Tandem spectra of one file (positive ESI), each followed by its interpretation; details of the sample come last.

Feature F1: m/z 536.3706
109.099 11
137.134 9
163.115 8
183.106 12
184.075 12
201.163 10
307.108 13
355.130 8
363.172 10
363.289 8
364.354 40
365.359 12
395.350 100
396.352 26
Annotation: The ion is C27H55NO7P+. Observed at 497 s.

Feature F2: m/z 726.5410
133.105 15
184.072 100
185.076 29
307.298 17 C21H39O+
337.272 86 C21H37O3+
339.291 53 C24H37N+•
361.273 41 C23H37O3+
362.280 16 C19H41NO3P+
363.288 45 C23H39O3+
364.258 14 C22H36O4+•
390.275 15 C20H41NO4P+
392.292 16
585.521 26 C39H69O3+
589.548 15
Annotation: Best ion formula, uncertain: C41H77NO7P+. (p = 0.79). Observed at 501 s.

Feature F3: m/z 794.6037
124.998 3
184.072 100
185.075 9
186.077 4
265.250 2
339.286 2
341.301 2
605.548 26 C39H73O4+
606.550 28
607.554 11
608.562 3
735.532 4 C43H76O7P+
794.603 6
Annotation: A weak lead: PC O-38:5, C46H84NO7P, [M+H]+. A better scan would help confirm this. (p = 0.69). Observed at 504 s.

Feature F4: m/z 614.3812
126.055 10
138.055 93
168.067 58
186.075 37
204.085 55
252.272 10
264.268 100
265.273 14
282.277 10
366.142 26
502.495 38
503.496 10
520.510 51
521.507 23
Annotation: By mass alone: 138.055 C7H8NO2+, 126.055 C6H8NO2+. Observed at 507 s.

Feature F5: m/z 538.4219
86.096 9 C5H12N+
104.106 94 C5H14NO+
105.111 9
124.999 12 C2H6O4P+
155.017 3
181.029 4
184.072 100
185.078 4
240.101 7
536.403 6
538.421 46 precursor
Annotation: A weak lead: LPC O-20:0, C28H60NO6P, [M+H]+. (p = 0.68). Observed at 507 s.

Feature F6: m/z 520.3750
98.983 4
155.010 5 C3H8O5P+
184.072 2
348.362 100 C24H46N+
349.365 22
350.367 5
366.372 29 C24H48NO+
367.377 8
446.338 5 C24H49NO4P+
502.361 3
503.365 3
520.375 7 precursor
Annotation: Likely the lipid LPE O-22:2 (C27H54NO6P, [M+H]+). (p = 0.89). Observed at 511 s.

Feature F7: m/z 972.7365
264.267 41 C18H34N+
265.271 7
282.278 10 C18H36NO+
546.184 6
612.607 15 C42H78NO+
613.603 13
614.616 8
630.617 100 C42H80NO2+
631.620 44
632.630 16 C42H82NO2+
728.287 6
954.733 25
955.739 19
956.720 6
Annotation: Likely the lipid Hex2Cer 42:2;O2 (C54H101NO13, [M+H]+). A better scan would help confirm this. (p = 0.76). Observed at 511 s.

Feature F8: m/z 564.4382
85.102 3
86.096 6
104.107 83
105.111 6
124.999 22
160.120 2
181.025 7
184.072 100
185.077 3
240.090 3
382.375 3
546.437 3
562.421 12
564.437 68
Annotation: The ion is C30H63NO6P+. Observed at 512 s.

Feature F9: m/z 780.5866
146.979 8
184.073 100
185.078 6
337.274 17 C21H37O3+
361.274 24 C23H37O3+
362.278 7
363.284 5
387.288 17 C25H39O3+
389.301 32
390.303 8
392.293 9 C27H38NO+
637.557 5
641.585 8 C43H77O3+
721.482 6
Annotation: Best ion formula, uncertain: C45H83NO7P+. Observed at 516 s.

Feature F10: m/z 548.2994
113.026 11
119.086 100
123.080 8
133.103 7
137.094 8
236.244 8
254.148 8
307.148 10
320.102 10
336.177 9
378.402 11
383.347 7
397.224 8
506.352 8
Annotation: By mass alone: 123.080 C8H11O+. Observed at 518 s.

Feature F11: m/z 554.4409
102.092 6
103.088 4
123.118 15
137.056 5
151.149 5 C11H19+
171.120 5
283.264 36 C18H35O2+
294.146 5
308.916 5
340.319 100 C21H42NO2+
341.325 28
366.338 6
453.254 4
554.445 12 precursor
Annotation: The ion is C32H60NO6+. Class: Fatty Acyls. A better scan would help confirm this. (p = 0.93). Observed at 522 s.

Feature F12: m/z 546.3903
99.001 6
107.085 11 C8H11+
109.100 8 C8H13+
155.011 9
189.164 7
374.377 100 C26H48N+
375.383 16
392.390 36
393.396 14
428.366 7
472.351 9
473.371 6
525.355 6
546.383 11
Annotation: A weak lead: PE O-24:1, C29H58NO7P, [M+H-H2O]+. (p = 0.56). Observed at 522 s.

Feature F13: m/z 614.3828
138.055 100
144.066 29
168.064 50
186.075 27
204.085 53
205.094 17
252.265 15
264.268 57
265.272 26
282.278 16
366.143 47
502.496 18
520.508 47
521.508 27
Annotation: By mass alone: 144.066 C6H10NO3+, 138.055 C7H8NO2+. Observed at 524 s.

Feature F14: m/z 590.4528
86.092 6
104.107 100 C5H14NO+
104.134 7
105.109 5
125.000 17 C2H6O4P+
181.024 7
184.073 100
185.074 12
195.097 4
240.103 7
264.265 4
345.123 4
588.441 19
590.449 66 precursor
Annotation: A weak lead: LPC O-24:2, C32H64NO6P, [M+H]+. A better scan would help confirm this. (p = 0.54). Observed at 524 s.

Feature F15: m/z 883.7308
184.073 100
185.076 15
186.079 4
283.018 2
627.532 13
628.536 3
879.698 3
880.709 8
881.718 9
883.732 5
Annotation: Best ion formula, uncertain: C52H101NO7P+. What was isolated is the M+1 isotope of that ion. (p = 0.52). Observed at 532 s.

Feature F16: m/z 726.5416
184.073 86
185.078 16
186.079 20
279.265 15
337.272 100 C21H37O3+
338.277 18
339.290 57 C24H37N+•
361.278 17
363.286 28
364.262 14
390.275 17 C20H41NO4P+
392.294 18 C27H38NO+
585.524 17 C39H69O3+
587.534 20
Annotation: Best ion formula, uncertain: C41H77NO7P+. Class: Glycerophospholipids. (p = 0.79). Observed at 533 s.

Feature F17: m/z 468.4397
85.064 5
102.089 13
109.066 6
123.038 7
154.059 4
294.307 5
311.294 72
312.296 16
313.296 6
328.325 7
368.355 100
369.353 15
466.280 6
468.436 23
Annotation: The ion is C29H58NO3+. A better scan would help confirm this. Observed at 533 s.

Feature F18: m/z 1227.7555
169.073 6
184.072 8
204.088 11
366.139 100 C14H24NO10+
367.143 28
368.135 7
520.506 7
528.187 7
631.578 6
720.579 10
758.571 7
759.571 10 C41H79N2O10+
766.575 7
806.571 7
Annotation: C60H111N2O23+; most likely C60H110N2O23 as [M+H]+. No structure assigned. (p = 0.74). Observed at 533 s.
Ranked candidates for C60H110N2O23 [M+H]+: Gb4Cer d18:1/16:0, CCCCCCCCCCCCCC=CC(O)C(COC1OC(CO)C(OC2OC(CO)C(OC3OC(CO)C(O)C(OC4OC(CO)C(O)C(O)C4NC(C)=O)C3O)C(O)C2O)C(O)C1O)NC(=O)CCCCCCCCCCCCCCC, p=0.10; GA1 d18:1/16:0, CCCCCCCCCCCCCC=CC(O)C(COC1OC(CO)C(OC2OC(CO)C(OC3OC(CO)C(O)C(OC4OC(CO)C(O)C(O)C4O)C3NC(C)=O)C(O)C2O)C(O)C1O)NC(=O)CCCCCCCCCCCCCCC, p=0.08; GA1 d18:0/28:5, CCCCCCC=CCCCCCCCC(=O)NC(COC1OC(CO)C(OC2OC(CO)C(OC3OC(CO)C(O)C(OC4OC(CO)C(O)C(O)C4O)C3NC(C)=O)C(O)C2O)C(O)C1O)C(O)CCCCCCCCCCCCCCC, p=0.06; GA1 d18:0/32:6, CCCCCCCCCC=CCCCCC(=O)NC(COC1OC(CO)C(OC2OC(CO)C(OC3OC(CO)C(O)C(OC4OC(CO)C(O)C(O)C4O)C3NC(C)=O)C(O)C2O)C(O)C1O)C(O)CCCCCCCCCCCCCCC, p=0.05; GA1 d20:0/14:1, CCCCC=CCCCCCCCC(=O)NC(COC1OC(CO)C(OC2OC(CO)C(OC3OC(CO)C(O)C(OC4OC(CO)C(O)C(O)C4O)C3NC(C)=O)C(O)C2O)C(O)C1O)C(O)CCCCCCCCCCCCCCCCC, p=0.05; not listed, p=0.66

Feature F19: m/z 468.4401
85.065 2
102.093 19
103.095 3
184.171 3
311.294 96 C20H39O2+
312.298 21
328.320 11 C20H42NO2+
329.322 3
368.351 100 C23H46NO2+
368.412 3
369.355 27
370.365 3
466.281 3
468.439 37 precursor
Annotation: [M+H]+ of C29H57NO3; a weak lead is CCCCCCCCCCCCCCCCCC(=O)OCCN1C(C)(C)CC(O)CC1(C)C or something close to it. Class: Fatty Acyls. A better scan would help confirm this. (p = 0.70). Observed at 535 s.
Ranked candidates for C29H57NO3 [M+H]+: CCCCCCCCCCCCCCCCCC(=O)OCCN1C(C)(C)CC(O)CC1(C)C, p=0.70; not listed, p=0.30

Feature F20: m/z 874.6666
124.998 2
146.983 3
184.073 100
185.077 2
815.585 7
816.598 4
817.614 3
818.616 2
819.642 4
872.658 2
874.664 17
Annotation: A weak lead: PC O-44:7, C52H92NO7P, [M+H]+. A better scan would help confirm this. (p = 0.69). Observed at 538 s.

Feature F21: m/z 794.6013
146.982 4
184.073 100
185.075 8
186.078 3
605.550 19 C39H73O4+
606.553 17
607.555 6
733.512 5
734.516 3
735.529 6 C43H76O7P+
736.529 3
792.584 6
794.603 9 precursor
Annotation: A weak lead: PC O-38:5, C46H84NO7P, [M+H]+. A better scan would help confirm this. (p = 0.68). Observed at 538 s.

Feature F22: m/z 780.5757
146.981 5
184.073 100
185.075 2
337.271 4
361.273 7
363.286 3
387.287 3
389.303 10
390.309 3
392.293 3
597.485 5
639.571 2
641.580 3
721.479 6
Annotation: Best ion formula, uncertain: C45H81NO7P+. Observed at 539 s.

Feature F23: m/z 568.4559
93.072 3
102.090 11
123.117 18 C9H15+
221.083 3
311.295 24 C20H39O2+
312.297 6
313.296 4
328.319 10 C20H42NO2+
368.351 100 C23H46NO2+
369.350 38
394.368 12 C25H48NO2+
395.393 3
548.381 4
568.453 19 precursor
Annotation: C33H62NO6+; most likely C33H61NO6 as [M+H]+. No structure assigned. (p = 0.82). Observed at 540 s.
Ranked candidates for C33H61NO6 [M+H]+: CCCCCCCCCCCCCCCCCC(=O)OCCN1C(C)(C)CC(OC(=O)CCC(=O)O)CC1(C)C (in silico), p=0.21; not listed, p=0.79

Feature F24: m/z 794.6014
146.981 3
184.072 100
185.075 10
186.076 2
605.546 21 C39H73O4+
606.550 22
607.554 8
608.558 2
733.511 5
735.527 6 C43H76O7P+
792.584 7
794.603 8 precursor
Annotation: A weak lead: PC O-38:5, C46H84NO7P, [M+H]+. A better scan would help confirm this. (p = 0.63). Observed at 541 s.

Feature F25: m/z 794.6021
146.981 6
184.073 100
185.075 8
587.538 4
589.552 3
605.549 18 C39H73O4+
606.552 20
607.554 7
733.514 11
734.516 6
735.528 11 C43H76O7P+
736.532 5
792.586 10
794.601 12 precursor
Annotation: A weak lead: PC O-38:5, C46H84NO7P, [M+H]+. A better scan would help confirm this. (p = 0.63). Observed at 544 s.

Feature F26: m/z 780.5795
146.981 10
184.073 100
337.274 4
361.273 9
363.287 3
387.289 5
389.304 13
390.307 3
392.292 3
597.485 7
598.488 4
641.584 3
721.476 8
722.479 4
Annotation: Best ion formula, uncertain: C45H81NO7P+. Observed at 544 s.

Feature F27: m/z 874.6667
146.981 3
184.072 100
185.075 5
669.606 3
671.629 4
691.601 3
813.577 5
815.593 12 C49H84O7P+
816.594 9
817.599 8
818.606 3
819.624 5 C49H88O7P+
872.652 4
874.668 33 precursor
Annotation: A weak lead: PC O-44:7, C52H92NO7P, [M+H]+. A better scan would help confirm this. (p = 0.69). Observed at 544 s.

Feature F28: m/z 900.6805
86.093 5
184.072 100
185.075 6
251.141 5 C11H24O4P+
361.303 5
393.679 5
529.232 6
627.525 6
742.566 6
769.577 6
841.559 7
841.604 12 C51H86O7P+
897.587 6
900.682 19 precursor
Annotation: Likely the lipid PC O-46:8 (C54H94NO7P, [M+H]+). (p = 0.74). Observed at 547 s.

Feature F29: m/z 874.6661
146.979 3
184.074 100
185.076 5
526.326 2
815.592 4 C49H84O7P+
816.585 3
817.607 4
872.662 2
874.668 17
Annotation: Best ion formula, uncertain: C52H93NO7P+. A better scan would help confirm this. (p = 0.73). Observed at 551 s.

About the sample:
Species: Homo sapiens
MS platform: maXis
Preparation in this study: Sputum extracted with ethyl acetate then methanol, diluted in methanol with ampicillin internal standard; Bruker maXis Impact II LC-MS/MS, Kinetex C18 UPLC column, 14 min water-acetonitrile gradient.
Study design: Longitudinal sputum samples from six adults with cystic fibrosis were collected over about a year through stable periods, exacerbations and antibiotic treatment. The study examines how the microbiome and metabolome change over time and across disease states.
Run details: clinical group: cystic fibrosis; material: sputum; method: Bruker maXis Impact II, C18 reversed-phase LC-MS/MS; extract: ethyl acetate and methanol
Title: Longitudinal CF Sputum Samples
